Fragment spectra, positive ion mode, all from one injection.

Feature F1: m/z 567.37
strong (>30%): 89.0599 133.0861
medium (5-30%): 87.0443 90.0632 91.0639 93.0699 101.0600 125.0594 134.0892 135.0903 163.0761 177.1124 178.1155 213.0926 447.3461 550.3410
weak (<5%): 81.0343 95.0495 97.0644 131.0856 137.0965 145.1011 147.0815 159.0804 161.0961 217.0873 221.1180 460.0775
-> Fragments with one fitting formula: 133.0861 C6H13O3+, 101.0600 C5H9O2+, 93.0699 C7H9+, 89.0599 C4H9O2+, 87.0443 C4H7O2+. Often a marker: 133.0861 (polyethylene glycol unit), 89.0599 (polyethylene glycol unit); isomers are possible. No confident formula. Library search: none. tR 4.4 min.

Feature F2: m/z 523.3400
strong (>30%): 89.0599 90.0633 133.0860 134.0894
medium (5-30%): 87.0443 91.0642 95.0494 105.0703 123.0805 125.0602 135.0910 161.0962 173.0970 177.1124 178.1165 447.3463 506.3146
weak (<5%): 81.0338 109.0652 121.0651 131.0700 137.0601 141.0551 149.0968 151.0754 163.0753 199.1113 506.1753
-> Fragments with one fitting formula: 133.0860 C6H13O3+, 125.0602 C7H9O2+, 123.0805 C8H11O+, 105.0703 C8H9+, 95.0494 C6H7O+, 89.0599 C4H9O2+, 87.0443 C4H7O2+. Often a marker: 133.0860 (polyethylene glycol unit), 89.0599 (polyethylene glycol unit); isomers are possible. No confident formula. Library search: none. tR 4.3 min.

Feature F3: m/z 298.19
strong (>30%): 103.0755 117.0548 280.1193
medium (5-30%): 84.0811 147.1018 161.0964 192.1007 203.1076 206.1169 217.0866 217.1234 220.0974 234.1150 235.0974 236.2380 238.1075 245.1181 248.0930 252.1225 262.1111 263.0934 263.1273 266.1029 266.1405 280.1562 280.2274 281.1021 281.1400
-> Fragments with one fitting formula: 147.1018 C7H15O3+, 103.0755 C5H11O2+, 84.0811 C5H10N+. No confident formula. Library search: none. tR 4.3 min.

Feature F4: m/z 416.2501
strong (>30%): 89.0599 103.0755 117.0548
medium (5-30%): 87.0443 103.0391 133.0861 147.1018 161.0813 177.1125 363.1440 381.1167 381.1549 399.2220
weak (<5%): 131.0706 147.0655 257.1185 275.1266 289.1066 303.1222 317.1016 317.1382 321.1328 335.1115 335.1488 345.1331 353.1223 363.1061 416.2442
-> Fragments with one fitting formula: 161.0813 C7H13O4+, 147.1018 C7H15O3+, 133.0861 C6H13O3+, 117.0548 C5H9O3+, 103.0755 C5H11O2+, 103.0391 C4H7O3+, 89.0599 C4H9O2+, 87.0443 C4H7O2+. Often a marker: 133.0861 (polyethylene glycol unit), 89.0599 (polyethylene glycol unit); isomers are possible. No confident formula. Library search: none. tR 4.3 min.

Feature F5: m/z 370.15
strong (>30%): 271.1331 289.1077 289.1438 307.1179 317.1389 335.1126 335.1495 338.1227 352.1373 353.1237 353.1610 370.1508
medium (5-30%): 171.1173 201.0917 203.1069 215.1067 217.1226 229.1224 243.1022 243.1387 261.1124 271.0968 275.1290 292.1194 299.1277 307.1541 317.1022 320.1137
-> No confident formula. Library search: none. tR 4.5 min.

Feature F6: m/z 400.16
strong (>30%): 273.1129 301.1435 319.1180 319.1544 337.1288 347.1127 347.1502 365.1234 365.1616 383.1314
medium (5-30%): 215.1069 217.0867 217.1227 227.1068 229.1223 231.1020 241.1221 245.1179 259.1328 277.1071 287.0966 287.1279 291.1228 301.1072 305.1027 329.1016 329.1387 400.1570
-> No confident formula. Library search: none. tR 4.3 min.

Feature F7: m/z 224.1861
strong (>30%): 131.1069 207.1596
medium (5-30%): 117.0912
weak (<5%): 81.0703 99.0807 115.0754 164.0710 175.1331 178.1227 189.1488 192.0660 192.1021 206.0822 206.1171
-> No confident formula. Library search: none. tR 4.5 min.

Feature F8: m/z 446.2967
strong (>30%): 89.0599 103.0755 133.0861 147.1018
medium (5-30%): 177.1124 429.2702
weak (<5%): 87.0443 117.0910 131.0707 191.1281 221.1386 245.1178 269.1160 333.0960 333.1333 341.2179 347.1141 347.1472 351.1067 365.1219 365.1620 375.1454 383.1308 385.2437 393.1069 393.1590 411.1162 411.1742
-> Fragments with one fitting formula: 147.1018 C7H15O3+, 133.0861 C6H13O3+, 103.0755 C5H11O2+, 89.0599 C4H9O2+. Often a marker: 133.0861 (polyethylene glycol unit), 89.0599 (polyethylene glycol unit); isomers are possible. No confident formula. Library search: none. tR 4.4 min.

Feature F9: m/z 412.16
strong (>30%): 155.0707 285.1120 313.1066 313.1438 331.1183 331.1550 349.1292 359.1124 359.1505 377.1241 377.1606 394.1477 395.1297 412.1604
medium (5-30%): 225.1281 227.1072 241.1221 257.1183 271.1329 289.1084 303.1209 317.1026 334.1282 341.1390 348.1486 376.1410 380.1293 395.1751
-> Fragments with one fitting formula: 155.0707 C8H11O3+. No confident formula. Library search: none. tR 4.4 min.

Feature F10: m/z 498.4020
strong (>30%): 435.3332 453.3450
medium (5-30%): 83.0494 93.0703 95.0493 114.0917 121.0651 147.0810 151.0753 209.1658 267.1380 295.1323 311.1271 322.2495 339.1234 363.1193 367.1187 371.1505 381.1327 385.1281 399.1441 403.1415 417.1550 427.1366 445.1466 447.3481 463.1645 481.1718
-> Fragments with one fitting formula: 121.0651 C8H9O+, 114.0917 C6H12NO+, 95.0493 C6H7O+, 93.0703 C7H9+, 83.0494 C5H7O+. No confident formula. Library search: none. tR 4.4 min.

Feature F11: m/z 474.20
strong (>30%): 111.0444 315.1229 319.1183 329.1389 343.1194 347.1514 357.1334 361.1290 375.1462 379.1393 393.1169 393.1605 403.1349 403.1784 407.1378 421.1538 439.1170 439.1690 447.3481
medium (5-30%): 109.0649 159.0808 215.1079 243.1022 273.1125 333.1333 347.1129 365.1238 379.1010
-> Fragments with one fitting formula: 111.0444 C6H7O2+, 109.0649 C7H9O+. No confident formula. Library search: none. tR 4.4 min.

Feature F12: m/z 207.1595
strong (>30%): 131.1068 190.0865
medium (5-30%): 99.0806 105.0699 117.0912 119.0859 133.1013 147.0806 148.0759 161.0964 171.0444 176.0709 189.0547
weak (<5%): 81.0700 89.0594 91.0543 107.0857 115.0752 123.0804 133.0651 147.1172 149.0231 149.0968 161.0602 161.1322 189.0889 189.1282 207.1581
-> Fragments with one fitting formula: 131.1068 C7H15O2+, 117.0912 C6H13O2+. No confident formula. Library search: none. tR 4.5 min.

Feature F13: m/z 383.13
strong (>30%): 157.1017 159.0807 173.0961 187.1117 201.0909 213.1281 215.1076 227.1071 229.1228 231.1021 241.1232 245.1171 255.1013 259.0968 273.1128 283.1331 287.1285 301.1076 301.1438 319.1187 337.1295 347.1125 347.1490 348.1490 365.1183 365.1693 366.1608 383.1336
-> Reads as calcium adduct ion (CaC18H28O4Cl+). A better scan would help confirm this. (p = 0.66). tR 4.4 min.

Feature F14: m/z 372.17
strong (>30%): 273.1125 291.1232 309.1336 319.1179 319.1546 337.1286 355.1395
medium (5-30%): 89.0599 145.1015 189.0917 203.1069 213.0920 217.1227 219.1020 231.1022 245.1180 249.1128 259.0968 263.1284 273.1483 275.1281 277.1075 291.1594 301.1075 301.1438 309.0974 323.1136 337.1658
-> Reads as calcium adduct ion (CaC16H30NO6+). (p = 0.80). tR 4.5 min.

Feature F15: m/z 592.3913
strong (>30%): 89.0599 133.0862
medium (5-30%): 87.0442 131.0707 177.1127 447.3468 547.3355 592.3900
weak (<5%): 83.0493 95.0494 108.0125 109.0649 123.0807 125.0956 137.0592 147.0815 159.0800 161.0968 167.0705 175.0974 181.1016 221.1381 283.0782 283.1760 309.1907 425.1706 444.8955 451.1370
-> Fragments with one fitting formula: 133.0862 C6H13O3+, 131.0707 C6H11O3+, 89.0599 C4H9O2+, 87.0442 C4H7O2+. Often a marker: 133.0862 (polyethylene glycol unit), 89.0599 (polyethylene glycol unit); isomers are possible. No confident formula. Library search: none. tR 4.4 min.

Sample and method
Source given for the study: environmental samples
Acquired on: Q Exactive
Preparation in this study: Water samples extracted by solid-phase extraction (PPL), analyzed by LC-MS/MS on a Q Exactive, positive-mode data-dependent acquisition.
Extract: solid-phase extraction (PPL)
Material: reef seawater dissolved organic matter (PPL extract)
Setting: coral reef, Moorea
Title: Environmental Metabolomics from coral reef DOM from Moorea
MassIVE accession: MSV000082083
